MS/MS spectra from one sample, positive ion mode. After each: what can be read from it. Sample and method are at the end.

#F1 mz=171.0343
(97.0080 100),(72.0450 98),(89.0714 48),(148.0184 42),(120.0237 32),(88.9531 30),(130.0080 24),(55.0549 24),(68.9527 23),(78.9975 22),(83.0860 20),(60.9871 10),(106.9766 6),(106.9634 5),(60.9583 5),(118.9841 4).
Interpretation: Fragments with one fitting formula: 55.0549 C4H7+. RT 520 s.

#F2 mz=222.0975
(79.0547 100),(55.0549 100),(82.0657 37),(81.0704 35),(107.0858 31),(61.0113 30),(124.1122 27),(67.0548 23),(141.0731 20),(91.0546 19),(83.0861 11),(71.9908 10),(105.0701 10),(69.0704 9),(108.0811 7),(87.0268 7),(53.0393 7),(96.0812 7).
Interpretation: Best ion formula, uncertain: C9H20NOS2+. (p = 0.59). RT 531 s.
Peak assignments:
  53.0393 C4H5+
  55.0549 C4H7+
  61.0113 C2H5S+
  67.0548 C5H7+
  69.0704 C5H9+
  71.9908 C2H2NS+
  79.0547 C6H7+
  81.0704 C6H9+
  82.0657 C5H8N+
  83.0861 C6H11+
  87.0268 C4H7S+
  91.0546 C7H7+
  96.0812 C6H10N+
  105.0701 C8H9+
  107.0858 C8H11+
  108.0811 C7H10N+
  124.1122 C8H14N+ (loss of CH6OS2)
  141.0731 C8H13S+ (loss of CH7NOS)
Chance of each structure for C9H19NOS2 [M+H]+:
  12% N-hydroxy-8-methylsulfanyloctanethioamide, CSCCCCCCCC(S)=NO (in silico)
  88% something else

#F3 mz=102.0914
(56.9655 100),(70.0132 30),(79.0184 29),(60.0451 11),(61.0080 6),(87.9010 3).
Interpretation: Best ion formula, uncertain: C5H12NO+. This spectrum alone may not be enough to confirm it. Some main peaks are unassigned, so the spectrum may be mixed. RT 532 s.

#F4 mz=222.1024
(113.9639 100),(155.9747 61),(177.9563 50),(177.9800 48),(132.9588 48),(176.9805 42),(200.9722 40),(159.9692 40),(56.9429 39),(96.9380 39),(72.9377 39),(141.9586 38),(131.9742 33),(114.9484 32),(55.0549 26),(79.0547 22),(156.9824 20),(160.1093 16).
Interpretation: Fragments with one fitting formula: 79.0547 C6H7+, 55.0549 C4H7+. RT 532 s.

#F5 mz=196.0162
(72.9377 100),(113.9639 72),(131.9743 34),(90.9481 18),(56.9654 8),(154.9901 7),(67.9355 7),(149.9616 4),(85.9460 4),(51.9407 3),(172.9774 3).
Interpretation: Reads as inorganic or metal-containing ion. (p = 0.80). RT 530 s.

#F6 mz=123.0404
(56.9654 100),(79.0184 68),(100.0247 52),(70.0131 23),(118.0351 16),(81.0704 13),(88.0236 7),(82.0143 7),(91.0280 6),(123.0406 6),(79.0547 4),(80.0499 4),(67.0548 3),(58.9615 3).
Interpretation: Not annotated. RT 519 s.

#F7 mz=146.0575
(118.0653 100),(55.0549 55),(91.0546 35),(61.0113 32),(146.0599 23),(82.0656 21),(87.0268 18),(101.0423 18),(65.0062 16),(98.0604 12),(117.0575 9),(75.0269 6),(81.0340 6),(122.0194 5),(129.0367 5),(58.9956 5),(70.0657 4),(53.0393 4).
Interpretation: Fragments with one fitting formula: 98.0604 C5H8NO+, 91.0546 C7H7+, 82.0656 C5H8N+, 81.0340 C5H5O+, 55.0549 C4H7+. Possible markers: 91.0546 (benzyl or tropylium). RT 534 s.

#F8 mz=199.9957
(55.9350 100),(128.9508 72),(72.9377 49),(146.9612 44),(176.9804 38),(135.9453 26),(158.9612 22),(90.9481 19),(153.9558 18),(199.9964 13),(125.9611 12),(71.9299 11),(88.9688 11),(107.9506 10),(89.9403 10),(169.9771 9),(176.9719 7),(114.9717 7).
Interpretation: Reads as inorganic or metal-containing ion. (p = 0.80). RT 523 s.

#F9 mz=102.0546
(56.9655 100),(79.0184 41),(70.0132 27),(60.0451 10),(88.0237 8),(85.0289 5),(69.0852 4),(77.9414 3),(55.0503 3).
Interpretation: Best ion formula, uncertain: C4H8NO2+. Some main peaks are unassigned, so the spectrum may be mixed. RT 516 s.

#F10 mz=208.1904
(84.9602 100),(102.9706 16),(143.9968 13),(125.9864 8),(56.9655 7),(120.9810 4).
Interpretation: Best ion formula, uncertain: C10H26NO3+. This spectrum alone may not be enough to confirm it. Some main peaks are unassigned, so the spectrum may be mixed. RT 514 s.

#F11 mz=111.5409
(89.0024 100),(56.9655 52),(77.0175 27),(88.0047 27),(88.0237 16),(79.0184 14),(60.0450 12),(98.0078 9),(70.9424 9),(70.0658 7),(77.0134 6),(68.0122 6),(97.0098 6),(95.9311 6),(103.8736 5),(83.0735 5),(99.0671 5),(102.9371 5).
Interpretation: No confident match or formula. RT 513 s.

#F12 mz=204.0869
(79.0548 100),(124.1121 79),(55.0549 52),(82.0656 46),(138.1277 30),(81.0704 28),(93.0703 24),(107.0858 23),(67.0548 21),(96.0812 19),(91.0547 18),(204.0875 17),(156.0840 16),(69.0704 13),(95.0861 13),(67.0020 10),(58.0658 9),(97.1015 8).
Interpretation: Neutral losses: CH4S to 156.0840. Candidate ion formulas, none certain: C9H18NS2+, score 0.87; C8H14NO5+, score 0.11. If right, neutral C9H17NS2, [M+H]+. Assuming C9H18NS2+: main product ions: 156.0840 C8H14NS+, 138.1277 C9H16N+, 124.1121 C8H14N+, 107.0858 C8H11+, 97.1015 C7H13+, 96.0812 C6H10N+, 95.0861 C7H11+, 93.0703 C7H9+, 91.0547 C7H7+, 82.0656 C5H8N+, 81.0704 C6H9+, 79.0548 C6H7+, 69.0704 C5H9+, 67.0548 C5H7+, 58.0658 C3H8N+, 55.0549 C4H7+. RT 533 s.

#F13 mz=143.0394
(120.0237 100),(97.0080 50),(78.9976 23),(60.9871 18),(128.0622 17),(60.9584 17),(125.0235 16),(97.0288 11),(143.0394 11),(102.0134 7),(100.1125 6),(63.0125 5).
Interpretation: No confident match or formula. RT 527 s.

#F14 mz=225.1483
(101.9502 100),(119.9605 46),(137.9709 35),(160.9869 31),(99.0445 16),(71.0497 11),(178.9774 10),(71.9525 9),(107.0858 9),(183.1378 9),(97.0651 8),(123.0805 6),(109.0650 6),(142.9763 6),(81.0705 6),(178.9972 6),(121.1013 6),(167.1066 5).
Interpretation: Best ion formula, uncertain: C13H21O3+. Some main peaks are unassigned, so the spectrum may be mixed. RT 524 s.

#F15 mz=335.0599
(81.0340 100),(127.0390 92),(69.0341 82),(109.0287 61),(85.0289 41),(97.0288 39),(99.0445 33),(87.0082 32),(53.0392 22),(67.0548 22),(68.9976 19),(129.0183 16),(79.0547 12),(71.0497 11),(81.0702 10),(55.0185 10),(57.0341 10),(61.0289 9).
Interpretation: Best ion formula, uncertain: C12H15O11+. (p = 0.75). RT 533 s.
Peak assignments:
  53.0392 C4H5+
  55.0185 C3H3O+
  57.0341 C3H5O+
  61.0289 C2H5O2+
  67.0548 C5H7+
  68.9976 C3HO2+
  69.0341 C4H5O+
  71.0497 C4H7O+
  79.0547 C6H7+
  81.0340 C5H5O+
  81.0702 C6H9+
  85.0289 C4H5O2+
  87.0082 C3H3O3+
  97.0288 C5H5O2+
  99.0445 C5H7O2+
  109.0287 C6H5O2+
  127.0390 C6H7O3+
  129.0183 C5H5O4+

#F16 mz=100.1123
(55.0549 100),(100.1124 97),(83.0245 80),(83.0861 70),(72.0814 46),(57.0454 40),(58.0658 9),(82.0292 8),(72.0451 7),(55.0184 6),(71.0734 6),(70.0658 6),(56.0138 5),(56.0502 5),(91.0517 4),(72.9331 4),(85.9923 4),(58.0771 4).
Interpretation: Ion C6H14N+, likely [M+H]+ of C6H13N; structure open. Likely class: Organonitrogen compounds. (p = 0.88). RT 513 s.
Peak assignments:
  55.0549 C4H7+ (loss of C2H7N)
  56.0502 C3H6N+ (loss of C3H8)
  58.0658 C3H8N+ (loss of C3H6)
  70.0658 C4H8N+ (loss of C2H6)
  72.0814 C4H10N+ (loss of C2H4)
  83.0861 C6H11+ (loss of NH3)
  100.1124 precursor
Chance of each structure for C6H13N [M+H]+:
  40% Cyclohexylamine, NC1CCCCC1
  60% something else

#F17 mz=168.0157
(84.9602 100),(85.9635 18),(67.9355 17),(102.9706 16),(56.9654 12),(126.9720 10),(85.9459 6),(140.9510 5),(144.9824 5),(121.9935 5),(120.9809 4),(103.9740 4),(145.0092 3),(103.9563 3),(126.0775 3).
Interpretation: Reads as inorganic or metal-containing ion. (p = 0.80). RT 528 s.

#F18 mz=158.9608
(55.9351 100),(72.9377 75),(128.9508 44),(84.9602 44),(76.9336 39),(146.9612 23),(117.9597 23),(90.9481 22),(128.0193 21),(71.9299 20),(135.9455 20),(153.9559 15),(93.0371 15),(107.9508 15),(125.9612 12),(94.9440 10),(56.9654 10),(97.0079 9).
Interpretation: Reads as inorganic or metal-containing ion. (p = 0.80). RT 521 s.

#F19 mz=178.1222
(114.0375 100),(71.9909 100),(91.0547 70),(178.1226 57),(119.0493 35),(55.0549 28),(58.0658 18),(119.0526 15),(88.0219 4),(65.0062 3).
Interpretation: Ion C11H16NO+, likely [M]+ of C11H16NO; structure open. Some main peaks are unassigned, so the spectrum may be mixed. RT 516 s.

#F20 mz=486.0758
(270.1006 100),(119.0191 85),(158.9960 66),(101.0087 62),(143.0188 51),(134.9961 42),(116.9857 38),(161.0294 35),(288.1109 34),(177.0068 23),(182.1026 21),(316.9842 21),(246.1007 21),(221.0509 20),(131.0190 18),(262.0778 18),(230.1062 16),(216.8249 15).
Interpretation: Unknown. RT 532 s.

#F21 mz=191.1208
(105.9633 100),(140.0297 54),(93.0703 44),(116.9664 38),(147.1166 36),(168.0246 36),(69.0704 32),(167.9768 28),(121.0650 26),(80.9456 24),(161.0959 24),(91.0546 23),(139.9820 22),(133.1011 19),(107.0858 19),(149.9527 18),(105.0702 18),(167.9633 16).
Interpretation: Best ion formula, uncertain: C8H19N2OS+. Another ion of the same compound would help confirm this. Some main peaks are unassigned, so the spectrum may be mixed. RT 523 s.

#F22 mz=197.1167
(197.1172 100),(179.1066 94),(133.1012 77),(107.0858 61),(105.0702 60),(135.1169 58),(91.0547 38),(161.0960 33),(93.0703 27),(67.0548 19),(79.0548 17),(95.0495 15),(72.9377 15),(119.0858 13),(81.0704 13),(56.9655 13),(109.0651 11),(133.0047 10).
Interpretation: [M+H]+ of C11H16O3; probably Loliolide, CC1(C)CC(O)CC2(C)OC(=O)C=C12 or a near isomer. Likely class: Benzofurans. (p = 0.78). RT 513 s.
Peak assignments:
  67.0548 C5H7+
  79.0548 C6H7+
  81.0704 C6H9+
  91.0547 C7H7+
  93.0703 C7H9+
  95.0495 C6H7O+
  105.0702 C8H9+ (loss of C3H8O3)
  107.0858 C8H11+ (loss of C3H6O3)
  109.0651 C7H9O+ (loss of C4H8O2)
  119.0858 C9H11+ (loss of C2H6O3)
  133.1012 C10H13+ (loss of CH2O2 + H2O)
  135.1169 C10H15+ (loss of CH2O3)
  161.0960 C11H13O+ (loss of 2 H2O)
  179.1066 C11H15O2+ (loss of H2O)
  197.1172 precursor
Chance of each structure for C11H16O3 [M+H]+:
  42% Loliolide, CC1(C)CC(O)CC2(C)OC(=O)C=C12
  58% something else

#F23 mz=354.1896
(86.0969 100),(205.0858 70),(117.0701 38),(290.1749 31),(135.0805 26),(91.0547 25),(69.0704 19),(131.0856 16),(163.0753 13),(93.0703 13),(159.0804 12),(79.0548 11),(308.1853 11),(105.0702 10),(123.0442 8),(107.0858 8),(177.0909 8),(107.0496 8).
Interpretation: [M+H]+ of C18H27NO6; a weak lead is CCC(C)C(NC(=O)CC1CCC(=O)C1CC=CCC(=O)O)C(=O)O or something close to it. Likely class: Carboxylic acids and derivatives. (p = 0.51). RT 522 s.
Peak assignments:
  69.0704 C5H9+
  79.0548 C6H7+
  86.0969 C5H12N+
  91.0547 C7H7+
  93.0703 C7H9+
  105.0702 C8H9+
  107.0496 C7H7O+
  107.0858 C8H11+
  117.0701 C9H9+
  123.0442 C7H7O2+
  131.0856 C10H11+
  135.0805 C9H11O+
  159.0804 C11H11O+
  163.0753 C10H11O2+
  177.0909 C11H13O2+
  205.0858 C12H13O3+
  290.1749 C17H24NO3+ (loss of CH2O2 + H2O)
  308.1853 C17H26NO4+ (loss of CH2O2)
Chance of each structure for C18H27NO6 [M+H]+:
  24% CCC(C)C(NC(=O)CC1CCC(=O)C1CC=CCC(=O)O)C(=O)O
  76% something else

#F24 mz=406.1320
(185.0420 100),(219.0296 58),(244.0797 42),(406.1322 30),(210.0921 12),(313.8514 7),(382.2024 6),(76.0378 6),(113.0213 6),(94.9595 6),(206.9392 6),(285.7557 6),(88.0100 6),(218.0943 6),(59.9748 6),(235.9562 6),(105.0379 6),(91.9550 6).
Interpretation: [M+Na]+ of C15H29NO6S2; a weak lead is CSCCCCCCCC(=NO)SC1OC(CO)C(O)C(O)C1O or something close to it. (p = 0.52). RT 532 s.
Peak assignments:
  105.0379 C4H9OS+
  113.0213 C3H6NaO3+
  206.9392 C3H4NaO5S2+
  244.0797 C8H15NNaO6+
  406.1322 precursor
Chance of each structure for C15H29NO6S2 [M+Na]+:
  50% CSCCCCCCCC(=NO)SC1OC(CO)C(O)C(O)C1O
  50% something else

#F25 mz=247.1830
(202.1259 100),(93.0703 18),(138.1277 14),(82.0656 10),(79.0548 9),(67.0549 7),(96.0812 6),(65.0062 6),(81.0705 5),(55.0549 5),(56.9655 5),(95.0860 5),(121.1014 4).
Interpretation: Neutral losses: C2H7N to 202.1259. Fragments with one fitting formula: 81.0705 C6H9+, 79.0548 C6H7+, 67.0549 C5H7+, 55.0549 C4H7+. Candidate ion formulas, none certain: C12H27N2OS+, score 0.41. RT 530 s.

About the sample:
Source: Arabidopsis thaliana
Mass spectrometer: Q Exactive
Genotype: sulfotransferase 2a mutant
Treatment: wounding
Setting: far-red enriched light
Extract: methanol-water (1:1)
Material: leaves
Time: 3 h after wounding
Method: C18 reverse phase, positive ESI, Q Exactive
Title: Athaliana WT mutant 0-6h positive mode
